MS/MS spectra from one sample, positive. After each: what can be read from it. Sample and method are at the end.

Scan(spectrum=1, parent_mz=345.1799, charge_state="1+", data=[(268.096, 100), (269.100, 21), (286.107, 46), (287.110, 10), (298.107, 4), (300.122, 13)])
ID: Best ion formula, uncertain: C19H25N2O4+. Retention time: 261 s.
Chance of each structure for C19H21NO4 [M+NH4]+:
CCCOC(=O)c1cccc(N2C(=O)C3C4CCC(C4)C3C2=O)c1 0.12
CC(C)OC(=O)c1cccc(N2C(=O)C3C4CCC(C4)C3C2=O)c1 0.08
CC(C)OC(=O)c1cc2cc3c4c(c2oc1=O)CCCN4CCC3 0.04
none of these 0.76
Assigned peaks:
268.096 = C16H14NO3+ (loss of C3H11NO)

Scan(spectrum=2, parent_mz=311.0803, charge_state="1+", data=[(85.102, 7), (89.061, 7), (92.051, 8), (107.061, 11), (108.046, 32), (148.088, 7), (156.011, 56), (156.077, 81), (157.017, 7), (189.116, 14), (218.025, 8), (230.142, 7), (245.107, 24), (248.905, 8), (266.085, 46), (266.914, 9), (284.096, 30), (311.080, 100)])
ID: [M+H]+ of C12H14N4O4S; best candidate, uncertain: Sulfadimethoxine, COc1cc(NS(=O)(=O)c2ccc(N)cc2)nc(OC)n1. Likely class: Benzene and substituted derivatives. Retention time: 266 s.
Chance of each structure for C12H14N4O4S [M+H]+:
Sulfadimethoxine, COc1cc(NS(=O)(=O)c2ccc(N)cc2)nc(OC)n1 0.67
sulphamoprine, COc1cc(OC)nc(NS(=O)(=O)c2ccc(N)cc2)n1 0.19
Sulfadoxine, COc1ncnc(NS(=O)(=O)c2ccc(N)cc2)c1OC 0.07
none of these 0.07
Assigned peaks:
311.080 = precursor
156.077 = C6H10N3O2+ (loss of C6H5NO2S)
156.011 = C6H6NO2S+ (loss of C6H9N3O2)
148.088 = C8H10N3+ (loss of C4H5NO4S)
107.061 = C6H7N2+

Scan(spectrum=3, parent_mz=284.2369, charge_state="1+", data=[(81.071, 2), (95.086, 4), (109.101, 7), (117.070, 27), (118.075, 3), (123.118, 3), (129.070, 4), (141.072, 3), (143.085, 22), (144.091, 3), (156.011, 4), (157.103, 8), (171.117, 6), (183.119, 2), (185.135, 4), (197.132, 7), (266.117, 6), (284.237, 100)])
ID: By mass alone: 171.117 C13H15+, 143.085 C11H11+, 129.070 C10H9+, 117.070 C9H9+, 109.101 C8H13+, 95.086 C7H11+. Retention time: 271 s.

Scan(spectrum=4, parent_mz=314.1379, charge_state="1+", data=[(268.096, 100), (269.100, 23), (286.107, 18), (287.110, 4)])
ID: The ion is C18H20NO4+. Retention time: 281 s.

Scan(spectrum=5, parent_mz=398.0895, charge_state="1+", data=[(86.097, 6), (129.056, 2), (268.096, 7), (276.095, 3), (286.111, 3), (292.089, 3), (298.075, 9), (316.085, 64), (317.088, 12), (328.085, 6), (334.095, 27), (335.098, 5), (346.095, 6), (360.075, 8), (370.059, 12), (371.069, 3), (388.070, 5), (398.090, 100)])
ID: Precursor loses C2H4 to 370.059. By mass alone: 86.097 C5H12N+. Retention time: 282 s.

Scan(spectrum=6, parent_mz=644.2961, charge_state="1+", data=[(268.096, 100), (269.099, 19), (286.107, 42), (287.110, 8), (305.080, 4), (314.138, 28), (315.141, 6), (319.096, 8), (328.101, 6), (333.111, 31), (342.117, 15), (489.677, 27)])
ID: The ion is C36H42N3O8+. This ion alone may not settle the call. Retention time: 283 s.

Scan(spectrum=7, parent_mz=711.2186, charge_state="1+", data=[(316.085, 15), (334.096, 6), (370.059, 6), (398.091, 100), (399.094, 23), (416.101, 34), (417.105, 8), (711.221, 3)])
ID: Tentative formulas, best first: C26H39N4O19+ (98% of fragment height). Retention time: 284 s.

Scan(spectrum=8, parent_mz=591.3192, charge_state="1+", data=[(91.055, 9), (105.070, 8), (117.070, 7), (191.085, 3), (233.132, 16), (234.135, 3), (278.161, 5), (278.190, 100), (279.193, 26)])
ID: Best ion formula, uncertain: C38H43N2O4+. Retention time: 287 s.
Assigned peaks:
278.190 = C20H24N+
233.132 = C18H17+
117.070 = C9H9+
105.070 = C8H9+
91.055 = C7H7+

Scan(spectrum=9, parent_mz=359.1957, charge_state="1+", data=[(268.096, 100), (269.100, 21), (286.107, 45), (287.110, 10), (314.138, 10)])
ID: Best ion formula, uncertain: C20H27N2O4+. Much of the strong signal is not assigned to this ion. Retention time: 287 s.

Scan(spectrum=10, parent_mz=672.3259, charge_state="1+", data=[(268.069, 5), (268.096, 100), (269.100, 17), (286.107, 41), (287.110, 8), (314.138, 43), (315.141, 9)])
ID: Tentative formulas, best first: C34H52NNaO9P+ (100% of fragment height). Retention time: 288 s.

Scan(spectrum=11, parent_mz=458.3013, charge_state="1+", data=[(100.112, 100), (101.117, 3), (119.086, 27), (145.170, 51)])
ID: Best ion formula, uncertain: C26H40N3O4+. Retention time: 294 s.
Assigned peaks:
145.170 = C8H21N2+
119.086 = C9H11+
100.112 = C6H14N+

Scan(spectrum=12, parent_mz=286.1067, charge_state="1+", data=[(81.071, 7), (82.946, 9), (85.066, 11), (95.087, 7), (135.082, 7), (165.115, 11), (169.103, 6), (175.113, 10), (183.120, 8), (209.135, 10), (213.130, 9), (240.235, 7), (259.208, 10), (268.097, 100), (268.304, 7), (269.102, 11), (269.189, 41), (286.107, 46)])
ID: Best ion formula, uncertain: C16H16NO4+. A better scan would help confirm this. Retention time: 298 s.
Chance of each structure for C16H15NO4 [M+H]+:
Coumarin 343, O=C(O)c1cc2cc3c4c(c2oc1=O)CCCN4CCC3 0.34
none of these 0.66
Assigned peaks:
286.107 = precursor
268.097 = C16H14NO3+ (loss of H2O)
95.087 = C7H11+ (loss of C9H5NO4)
85.066 = C5H9O+
81.071 = C6H9+

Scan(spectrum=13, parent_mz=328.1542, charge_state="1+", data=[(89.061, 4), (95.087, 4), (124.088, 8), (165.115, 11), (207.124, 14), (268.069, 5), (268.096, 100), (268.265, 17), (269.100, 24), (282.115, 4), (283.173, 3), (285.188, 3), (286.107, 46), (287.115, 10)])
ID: C19H22NO4+; most likely C19H21NO4 as [M+H]+. No structure assigned. Retention time: 304 s.

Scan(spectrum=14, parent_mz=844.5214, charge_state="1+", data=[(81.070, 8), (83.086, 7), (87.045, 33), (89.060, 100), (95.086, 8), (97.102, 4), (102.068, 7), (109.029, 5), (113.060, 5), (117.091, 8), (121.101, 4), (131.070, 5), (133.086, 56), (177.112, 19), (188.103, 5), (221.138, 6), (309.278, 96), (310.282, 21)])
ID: By mass alone: 133.086 C6H13O3+, 117.091 C6H13O2+, 109.029 C6H5O2+, 95.086 C7H11+, 89.060 C4H9O2+, 87.045 C4H7O2+, 83.086 C6H11+, 81.070 C6H9+. Possible markers: 133.086 (polyethylene glycol unit), 89.060 (polyethylene glycol unit). Retention time: 331 s.

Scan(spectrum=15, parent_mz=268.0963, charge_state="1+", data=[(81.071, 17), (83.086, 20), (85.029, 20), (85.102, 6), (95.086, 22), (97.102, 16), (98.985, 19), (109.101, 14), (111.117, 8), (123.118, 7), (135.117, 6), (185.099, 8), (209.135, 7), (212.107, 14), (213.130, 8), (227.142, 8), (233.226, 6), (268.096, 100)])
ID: Best ion formula, uncertain: C16H14NO3+. This spectrum alone may not be enough to confirm it. Retention time: 339 s.

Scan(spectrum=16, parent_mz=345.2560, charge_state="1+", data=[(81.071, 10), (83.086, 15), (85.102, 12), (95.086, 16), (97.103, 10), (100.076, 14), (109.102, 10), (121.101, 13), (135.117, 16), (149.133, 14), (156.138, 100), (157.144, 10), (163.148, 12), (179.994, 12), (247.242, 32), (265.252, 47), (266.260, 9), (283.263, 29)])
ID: By mass alone: 163.148 C12H19+, 156.138 C9H18NO+, 149.133 C11H17+, 135.117 C10H15+, 121.101 C9H13+, 100.076 C5H10NO+, 95.086 C7H11+, 85.102 C6H13+, 83.086 C6H11+. Retention time: 342 s.

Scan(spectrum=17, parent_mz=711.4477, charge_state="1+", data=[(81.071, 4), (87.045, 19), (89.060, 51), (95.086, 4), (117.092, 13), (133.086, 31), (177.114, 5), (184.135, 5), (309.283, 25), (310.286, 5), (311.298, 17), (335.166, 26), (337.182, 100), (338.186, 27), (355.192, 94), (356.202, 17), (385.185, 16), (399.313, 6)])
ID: By mass alone: 133.086 C6H13O3+, 89.060 C4H9O2+. Possible markers: 133.086 (polyethylene glycol unit), 89.060 (polyethylene glycol unit). Retention time: 342 s.

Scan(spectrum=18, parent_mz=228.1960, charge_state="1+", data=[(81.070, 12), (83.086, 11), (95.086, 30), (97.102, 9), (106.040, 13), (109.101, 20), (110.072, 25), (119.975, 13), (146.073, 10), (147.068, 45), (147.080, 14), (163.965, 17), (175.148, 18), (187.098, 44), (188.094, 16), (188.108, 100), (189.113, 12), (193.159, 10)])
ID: Best ion formula, uncertain: C13H26NO2+. Much of the strong signal is not assigned to this ion. Retention time: 409 s.

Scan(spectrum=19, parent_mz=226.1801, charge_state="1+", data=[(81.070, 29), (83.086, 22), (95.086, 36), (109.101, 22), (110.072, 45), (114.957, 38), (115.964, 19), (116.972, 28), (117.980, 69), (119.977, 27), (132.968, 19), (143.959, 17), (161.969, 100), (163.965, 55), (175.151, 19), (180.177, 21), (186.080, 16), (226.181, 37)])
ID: Best ion formula, uncertain: C13H24NO2+. This spectrum alone may not be enough to confirm it. Much of the strong signal is not assigned to this ion. Retention time: 420 s.

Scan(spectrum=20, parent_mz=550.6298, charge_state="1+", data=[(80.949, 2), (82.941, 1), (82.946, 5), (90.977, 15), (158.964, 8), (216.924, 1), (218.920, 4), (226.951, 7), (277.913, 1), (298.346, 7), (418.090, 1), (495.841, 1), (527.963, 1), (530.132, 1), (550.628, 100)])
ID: Likely inorganic or metal-containing ion. Retention time: 465 s.

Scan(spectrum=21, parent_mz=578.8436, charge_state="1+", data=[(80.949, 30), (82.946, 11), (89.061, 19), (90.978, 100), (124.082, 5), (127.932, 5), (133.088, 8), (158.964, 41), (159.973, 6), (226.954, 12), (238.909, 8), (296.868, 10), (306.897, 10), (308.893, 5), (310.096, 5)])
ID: Likely inorganic or metal-containing ion. Retention time: 468 s.

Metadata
Instrument: Orbitrap (Q-Exactive)
Preparation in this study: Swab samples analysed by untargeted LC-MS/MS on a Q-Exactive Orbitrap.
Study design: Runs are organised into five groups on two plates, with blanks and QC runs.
Run type: pooled QC
Accession: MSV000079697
